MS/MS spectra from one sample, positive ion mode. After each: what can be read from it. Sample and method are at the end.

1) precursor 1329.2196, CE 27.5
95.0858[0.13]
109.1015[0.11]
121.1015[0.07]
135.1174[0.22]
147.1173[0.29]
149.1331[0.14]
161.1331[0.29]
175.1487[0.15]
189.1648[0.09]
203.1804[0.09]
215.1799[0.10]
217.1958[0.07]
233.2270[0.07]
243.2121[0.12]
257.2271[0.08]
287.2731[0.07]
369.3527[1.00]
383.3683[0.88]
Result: Low-mass fragments fit 161.1331 C12H17+, 149.1331 C11H17+, 147.1173 C11H15+, 135.1174 C10H15+, 121.1015 C9H13+, 109.1015 C8H13+, 95.0858 C7H11+. RT 1301 s.

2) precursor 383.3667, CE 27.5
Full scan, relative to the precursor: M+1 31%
71.0858[0.07] = C5H11+
81.0702[0.12] = C6H9+
83.0857[0.08] = C6H11+
95.0858[0.15] = C7H11+
97.1016[0.09] = C7H13+
109.1016[0.18] = C8H13+
121.1016[0.08] = C9H13+
123.1171[0.08] = C9H15+
135.1172[0.19] = C10H15+
147.1173[0.31] = C11H15+
149.1331[0.13] = C11H17+
161.1330[0.25] = C12H17+
175.1488[0.13] = C13H19+
189.1644[0.08] = C14H21+ (loss of C14H26)
203.1805[0.07] = C15H23+ (loss of C13H24)
215.1802[0.10] = C16H23+ (loss of C12H24)
243.2117[0.09] = C18H27+ (loss of C10H20)
383.3685[1.00] = C28H47+ (precursor)
Result: Ion formula C28H47+; adduct and structure open. Class: Steroids and steroid derivatives. RT 1301 s.
Possible structures (probability): Campesterol, CC(C)C(C)CCC(C)C1CCC2C3CC=C4CC(O)CCC4(C)C3CCC12C as [M+H-H2O]+ 0.30 | 6alpha-hydroxycampestanol, CC(C)C(C)CCC(C)C1CCC2C3CC(O)C4CC(O)CCC4(C)C3CCC12C as [M+H-2H2O]+ 0.04 | none of these 0.66

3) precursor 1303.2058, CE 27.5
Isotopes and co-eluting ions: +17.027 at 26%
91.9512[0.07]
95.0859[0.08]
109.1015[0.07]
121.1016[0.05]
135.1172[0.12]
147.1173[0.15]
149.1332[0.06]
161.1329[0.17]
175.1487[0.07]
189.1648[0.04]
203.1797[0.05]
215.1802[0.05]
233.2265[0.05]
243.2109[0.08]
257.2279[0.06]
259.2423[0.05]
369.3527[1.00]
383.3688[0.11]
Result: Low-mass fragments fit 161.1329 C12H17+, 149.1332 C11H17+, 147.1173 C11H15+, 135.1172 C10H15+, 109.1015 C8H13+, 95.0859 C7H11+. RT 1301 s.

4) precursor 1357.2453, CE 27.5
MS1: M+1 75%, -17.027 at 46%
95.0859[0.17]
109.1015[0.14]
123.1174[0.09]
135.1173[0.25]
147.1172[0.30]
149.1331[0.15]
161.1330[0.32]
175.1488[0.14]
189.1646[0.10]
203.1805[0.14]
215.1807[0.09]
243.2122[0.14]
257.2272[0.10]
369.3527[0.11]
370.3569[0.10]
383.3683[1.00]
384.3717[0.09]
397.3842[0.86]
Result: Low-mass fragments fit 161.1330 C12H17+, 149.1331 C11H17+, 147.1172 C11H15+, 135.1173 C10H15+, 123.1174 C9H15+, 109.1015 C8H13+, 95.0859 C7H11+. RT 1301 s.

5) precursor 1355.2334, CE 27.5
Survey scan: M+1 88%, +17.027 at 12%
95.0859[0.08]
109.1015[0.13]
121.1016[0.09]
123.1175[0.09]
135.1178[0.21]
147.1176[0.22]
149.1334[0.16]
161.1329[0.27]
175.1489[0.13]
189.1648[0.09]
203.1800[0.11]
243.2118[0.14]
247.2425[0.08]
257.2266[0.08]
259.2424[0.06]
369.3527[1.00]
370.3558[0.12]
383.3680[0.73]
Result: Low-mass fragments fit 161.1329 C12H17+, 149.1334 C11H17+, 147.1176 C11H15+, 135.1178 C10H15+, 123.1175 C9H15+, 121.1016 C9H13+, 109.1015 C8H13+, 95.0859 C7H11+. RT 1301 s.

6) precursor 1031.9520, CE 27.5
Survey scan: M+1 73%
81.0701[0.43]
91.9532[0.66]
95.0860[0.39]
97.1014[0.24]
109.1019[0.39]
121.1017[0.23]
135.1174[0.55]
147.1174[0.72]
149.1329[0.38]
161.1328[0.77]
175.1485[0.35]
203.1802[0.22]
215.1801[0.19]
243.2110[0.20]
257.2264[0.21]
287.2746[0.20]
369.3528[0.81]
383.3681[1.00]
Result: Low-mass fragments fit 161.1328 C12H17+, 149.1329 C11H17+, 147.1174 C11H15+, 135.1174 C10H15+, 121.1017 C9H13+, 109.1019 C8H13+, 97.1014 C7H13+, 95.0860 C7H11+, 81.0701 C6H9+. RT 1301 s.

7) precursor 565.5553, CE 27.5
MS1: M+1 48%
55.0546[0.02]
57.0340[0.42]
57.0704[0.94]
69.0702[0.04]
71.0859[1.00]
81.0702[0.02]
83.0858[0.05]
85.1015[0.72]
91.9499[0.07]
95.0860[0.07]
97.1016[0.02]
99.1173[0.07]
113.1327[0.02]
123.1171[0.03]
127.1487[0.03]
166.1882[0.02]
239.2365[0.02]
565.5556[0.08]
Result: Candidate ion formulas, none certain: C37H73O3+, score 0.90. The first would be C37H72O3 as [M+H]+. If C37H73O3+: peaks explained: 99.1173 C7H15+, 95.0860 C7H11+, 85.1015 C6H13+, 83.0858 C6H11+, 71.0859 C5H11+, 57.0704 C4H9+, 57.0340 C3H5O+. RT 1302 s.

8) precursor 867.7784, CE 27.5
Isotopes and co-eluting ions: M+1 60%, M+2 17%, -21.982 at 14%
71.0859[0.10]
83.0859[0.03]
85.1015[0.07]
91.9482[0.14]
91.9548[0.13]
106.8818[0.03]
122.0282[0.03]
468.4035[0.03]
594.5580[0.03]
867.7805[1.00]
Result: Ion formula C55H104NaO5+; adduct and structure open. This ion alone may not settle the call. RT 1302 s.

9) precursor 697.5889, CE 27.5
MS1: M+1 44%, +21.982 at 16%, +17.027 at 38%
88.9611[0.06]
91.9508[0.20]
95.0863[0.09] = C7H11+
109.8572[0.06]
121.1021[0.07] = C9H13+
135.1171[0.08] = C10H15+
144.0999[0.07]
147.1172[0.06] = C11H15+
148.1208[0.06]
161.1334[0.11] = C12H17+
327.2307[0.08]
329.2454[0.97] = C20H34NaO2+
398.3890[0.12]
399.3914[0.16]
556.7495[0.07]
697.5898[1.00] = C47H78NaO2+ (precursor)
Result: A weak lead: CE 20:3, C47H78O2, [M+Na]+. RT 1303 s.

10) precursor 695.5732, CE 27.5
57.0704[0.15] = C4H9+
71.0859[0.15] = C5H11+
85.1015[0.16] = C6H13+
95.0858[0.14] = C7H11+
97.1015[0.13] = C7H13+
109.1016[0.19] = C8H13+
123.1173[0.13] = C9H15+
135.1174[0.27] = C10H15+
147.1171[0.33] = C11H15+
149.1331[0.16] = C11H17+
161.1328[0.34] = C12H17+
162.1366[0.14]
175.1485[0.17] = C13H19+
189.1642[0.13] = C14H21+
327.2300[0.34] = C20H32NaO2+
397.3840[0.60]
398.3875[1.00]
695.5775[0.20] = C47H76NaO2+ (precursor)
Result: Likely formula C47H76O2 ([M+Na]+, ion C47H76NaO2+). The spectrum may be mixed. RT 1303 s.
Possible structures for C47H76O2 [M+Na]+ (probability): SE 29:1/18:4, CCC=CCC=CCC=CCC=CCCCCC(=O)OC1CCC2(C)C(=CCC3C2CCC2(C)C(C(C)CCC(CC)C(C)C)CCC32)C1 0.30 | CCCCCC=CCC=CCC=CCC=CCCCC(=O)OC=C(C)CCCC(C)C1CCC2C3CCC4CCCCC4(C)C3CCC12C 0.05 | CCC=CCC=CCC=CCC=CCCCCCC(=O)OC1CCC2(C)C(=CCC3C2CCC2(C)C(C(C)CCC(C)C(C)C)CCC32)C1 0.05 | none of these 0.60

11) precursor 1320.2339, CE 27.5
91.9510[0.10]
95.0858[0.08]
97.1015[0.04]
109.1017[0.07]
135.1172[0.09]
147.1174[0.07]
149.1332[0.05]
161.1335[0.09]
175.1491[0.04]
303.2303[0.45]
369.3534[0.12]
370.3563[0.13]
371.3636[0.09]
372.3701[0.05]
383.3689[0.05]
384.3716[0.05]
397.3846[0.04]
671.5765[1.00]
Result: Low-mass fragments fit 161.1335 C12H17+, 149.1332 C11H17+, 147.1174 C11H15+, 135.1172 C10H15+, 109.1017 C8H13+, 95.0858 C7H11+. The spectrum may be mixed. RT 1304 s.

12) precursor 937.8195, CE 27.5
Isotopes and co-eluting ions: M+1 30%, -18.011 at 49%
71.0859[0.03] = C5H11+
81.0704[0.04] = C6H9+
91.9476[0.05]
91.9539[0.11]
95.0859[0.05] = C7H11+
575.5098[0.05]
597.4921[0.06]
625.5137[0.04]
627.5456[0.05]
631.5725[0.03] = C41H75O4+
633.5881[0.04] = C41H77O4+
635.6027[0.04] = C41H79O4+
653.5453[0.06]
655.5717[0.03] = C43H75O4+
657.5813[0.06]
659.6024[0.03] = C43H79O4+
681.5823[0.04] = C43H78NaO4+
937.8226[1.00] = C59H110NaO6+ (precursor)
Result: Tentative composition C59H110NaO6+. Class: Glycerolipids. RT 1304 s.

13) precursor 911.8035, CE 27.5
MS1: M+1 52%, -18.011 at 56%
71.0860[0.07] = C5H11+
85.1015[0.05] = C6H13+
91.9509[0.17]
95.0859[0.06] = C7H11+
97.1019[0.06] = C7H13+
109.1020[0.04] = C8H13+
120.9584[0.05]
320.0557[0.04]
386.3716[0.05]
551.5166[0.04] = C39H67O+
577.5201[0.06] = C37H69O4+
605.5508[0.07] = C39H73O4+
607.5746[0.05]
627.5367[0.16] = C41H71O4+
629.5532[0.06] = C41H73O4+
633.5841[0.06] = C41H77O4+
655.5624[0.07]
911.8066[1.00] = C59H107O6+ (precursor)
Result: Tentative composition C59H107O6+. Class: Glycerolipids. This scan alone may not settle the call. RT 1304 s.

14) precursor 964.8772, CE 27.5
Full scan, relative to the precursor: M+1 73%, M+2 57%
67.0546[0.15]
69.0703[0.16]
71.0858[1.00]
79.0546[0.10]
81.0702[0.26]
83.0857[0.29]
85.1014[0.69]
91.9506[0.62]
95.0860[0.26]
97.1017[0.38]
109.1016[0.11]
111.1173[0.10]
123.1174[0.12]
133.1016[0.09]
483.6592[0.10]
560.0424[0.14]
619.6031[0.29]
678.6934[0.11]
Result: Low-mass fragments fit 133.1016 C10H13+, 123.1174 C9H15+, 111.1173 C8H15+, 109.1016 C8H13+, 97.1017 C7H13+, 95.0860 C7H11+, 85.1014 C6H13+, 83.0857 C6H11+, 81.0702 C6H9+, 79.0546 C6H7+, 71.0858 C5H11+, 69.0703 C5H9+, 67.0546 C5H7+. RT 1304 s.

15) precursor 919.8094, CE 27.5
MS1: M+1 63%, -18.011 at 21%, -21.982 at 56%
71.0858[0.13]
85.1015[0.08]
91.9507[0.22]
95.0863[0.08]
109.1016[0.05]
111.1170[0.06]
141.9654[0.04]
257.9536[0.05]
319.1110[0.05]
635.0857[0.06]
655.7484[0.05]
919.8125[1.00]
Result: Tentative composition C59H108NaO5+. This ion alone may not settle the call. RT 1304 s.

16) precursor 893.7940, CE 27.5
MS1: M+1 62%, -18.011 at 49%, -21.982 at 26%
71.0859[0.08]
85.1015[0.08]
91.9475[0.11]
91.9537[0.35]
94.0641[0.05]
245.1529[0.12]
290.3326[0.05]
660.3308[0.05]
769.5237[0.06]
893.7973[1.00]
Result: Tentative composition C59H105O5+. This ion alone may not settle the call. RT 1305 s.

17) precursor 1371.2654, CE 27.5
95.0858[0.07] = C7H11+
109.1017[0.09] = C8H13+
135.1174[0.14] = C10H15+
137.1330[0.04] = C10H17+
147.1173[0.15] = C11H15+
149.1330[0.06] = C11H17+
161.1328[0.17] = C12H17+
163.1491[0.04] = C12H19+
175.1485[0.10] = C13H19+
203.1807[0.08] = C15H23+
215.1795[0.05] = C16H23+
229.1965[0.05] = C17H25+
243.2121[0.07] = C18H27+
257.2272[0.08] = C19H29+
261.2570[0.04] = C19H33+
369.3516[0.05] = C27H45+
397.3317[0.04] = C24H45O4+
397.3841[1.00] = C29H49+
Result: [2M+NH4]+ of C47H80O2; probably SE 29:1/18:2, CCCCCC=CCC=CCCCCCCCC(=O)OC1CCC2(C)C(=CCC3C2CCC2(C)C(C(C)CCC(CC)C(C)C)CCC32)C1 or a near isomer. Class: Steroids and steroid derivatives. This ion alone may not settle the call. RT 1306 s.

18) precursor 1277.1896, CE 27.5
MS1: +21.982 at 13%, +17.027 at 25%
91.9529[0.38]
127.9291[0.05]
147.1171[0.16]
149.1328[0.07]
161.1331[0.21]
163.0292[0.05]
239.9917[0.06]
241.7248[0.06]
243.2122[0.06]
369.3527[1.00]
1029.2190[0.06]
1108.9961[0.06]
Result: Low-mass fragments fit 161.1331 C12H17+, 149.1328 C11H17+, 147.1171 C11H15+. RT 1307 s.

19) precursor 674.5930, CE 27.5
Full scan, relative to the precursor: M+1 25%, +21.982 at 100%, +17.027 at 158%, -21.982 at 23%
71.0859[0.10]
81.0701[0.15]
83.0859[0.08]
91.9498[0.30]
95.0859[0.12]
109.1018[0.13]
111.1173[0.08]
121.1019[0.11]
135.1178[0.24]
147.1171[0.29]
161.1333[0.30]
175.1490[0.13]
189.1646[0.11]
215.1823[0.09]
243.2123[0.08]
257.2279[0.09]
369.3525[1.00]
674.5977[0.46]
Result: Likely the lipid CE 18:1 (C45H78O2, [M+Na]+). The selected precursor is its M+1 isotope peak. RT 1307 s.

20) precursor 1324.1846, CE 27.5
95.0858[0.06] = C7H11+
109.1015[0.06] = C8H13+
121.1017[0.04] = C9H13+
135.1173[0.10] = C10H15+
147.1173[0.14] = C11H15+
149.1328[0.05] = C11H17+
161.1331[0.14] = C12H17+
175.1486[0.08] = C13H19+
189.1647[0.05] = C14H21+
203.1801[0.05] = C15H23+
215.1798[0.05] = C16H23+
233.2270[0.05] = C17H29+
243.2114[0.07] = C18H27+
247.2425[0.04]
259.2430[0.05] = C19H31+
287.2749[0.04] = C21H35+
369.3527[1.00]
673.5892[0.04]
Result: Likely the lipid CE 18:1 (C45H78O2, [2M+Na]+). This ion alone may not settle the call. The spectrum may be mixed. RT 1307 s.

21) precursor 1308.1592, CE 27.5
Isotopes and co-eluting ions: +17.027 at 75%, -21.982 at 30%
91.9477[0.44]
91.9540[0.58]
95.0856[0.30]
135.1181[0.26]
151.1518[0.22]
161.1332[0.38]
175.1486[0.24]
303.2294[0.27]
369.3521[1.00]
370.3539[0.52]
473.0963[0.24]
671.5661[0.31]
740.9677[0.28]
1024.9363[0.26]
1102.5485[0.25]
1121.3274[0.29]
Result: Low-mass fragments fit 161.1332 C12H17+, 135.1181 C10H15+, 95.0856 C7H11+. RT 1307 s.

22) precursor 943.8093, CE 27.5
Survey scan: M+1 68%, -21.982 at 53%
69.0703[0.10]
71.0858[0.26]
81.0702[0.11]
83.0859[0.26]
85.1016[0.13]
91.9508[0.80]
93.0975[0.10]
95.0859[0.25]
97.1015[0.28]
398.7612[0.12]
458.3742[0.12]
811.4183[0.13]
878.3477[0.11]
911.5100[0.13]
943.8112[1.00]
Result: Low-mass fragments fit 97.1015 C7H13+, 95.0859 C7H11+, 85.1016 C6H13+, 83.0859 C6H11+, 81.0702 C6H9+, 71.0858 C5H11+, 69.0703 C5H9+. RT 1307 s.

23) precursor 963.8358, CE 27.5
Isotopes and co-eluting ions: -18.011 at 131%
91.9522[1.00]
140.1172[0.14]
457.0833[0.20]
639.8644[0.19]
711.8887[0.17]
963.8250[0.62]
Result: Ion formula C61H112NaO6+; adduct and structure open. This scan alone may not settle the call. Some main peaks are unassigned, so the spectrum may be mixed. RT 1309 s.

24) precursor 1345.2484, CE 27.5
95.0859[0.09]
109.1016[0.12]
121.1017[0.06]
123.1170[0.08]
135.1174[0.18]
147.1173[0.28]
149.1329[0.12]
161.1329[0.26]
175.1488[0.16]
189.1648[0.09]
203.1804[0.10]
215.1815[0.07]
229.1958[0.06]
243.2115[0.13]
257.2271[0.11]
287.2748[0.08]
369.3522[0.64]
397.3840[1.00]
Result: Low-mass fragments fit 161.1329 C12H17+, 149.1329 C11H17+, 147.1173 C11H15+, 135.1174 C10H15+, 123.1170 C9H15+, 121.1017 C9H13+, 109.1016 C8H13+, 95.0859 C7H11+. RT 1309 s.

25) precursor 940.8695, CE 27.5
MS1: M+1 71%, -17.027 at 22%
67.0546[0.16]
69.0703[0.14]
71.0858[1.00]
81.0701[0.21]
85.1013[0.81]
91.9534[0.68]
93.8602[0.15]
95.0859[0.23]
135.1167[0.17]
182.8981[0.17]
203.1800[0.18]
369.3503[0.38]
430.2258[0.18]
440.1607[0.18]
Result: Low-mass fragments fit 135.1167 C10H15+, 95.0859 C7H11+, 85.1013 C6H13+, 81.0701 C6H9+, 71.0858 C5H11+, 69.0703 C5H9+, 67.0546 C5H7+. RT 1310 s.

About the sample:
Organism or sample type: Mus musculus
Acquired on: Thermo Q Exactive Orbitrap
Treatment: dimethyl fumarate
Material: blood plasma
Medium: control diet
This injection: diet: ctrl; sample source: Plasma; chromatography: Reversed phase; Thermo Acclaim C30 (150 x 2.1mm,3um)
Project: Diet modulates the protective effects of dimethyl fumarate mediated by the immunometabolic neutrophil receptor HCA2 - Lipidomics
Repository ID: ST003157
